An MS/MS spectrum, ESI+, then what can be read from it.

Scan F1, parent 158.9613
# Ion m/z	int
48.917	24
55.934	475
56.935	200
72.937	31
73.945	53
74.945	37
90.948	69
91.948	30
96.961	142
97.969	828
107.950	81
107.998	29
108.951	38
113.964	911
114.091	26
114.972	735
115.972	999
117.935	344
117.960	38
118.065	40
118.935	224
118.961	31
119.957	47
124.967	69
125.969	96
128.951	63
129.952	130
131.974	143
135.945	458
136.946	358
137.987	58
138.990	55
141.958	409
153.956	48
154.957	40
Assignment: Likely inorganic or metal-containing ion. tR 21 s. CE 30.

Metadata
Organism: Lacticaseibacillus casei
Mass spectrometer: Thermo Orbitrap Exploris 120
Sample metadata: method: positive ion mode, reversed phase; time: 2 hours; dose: 1.5 mM; medium: MRS; material: bacterial cells; treatment: hydrogen peroxide oxidative stress; genotype: wild type
Title: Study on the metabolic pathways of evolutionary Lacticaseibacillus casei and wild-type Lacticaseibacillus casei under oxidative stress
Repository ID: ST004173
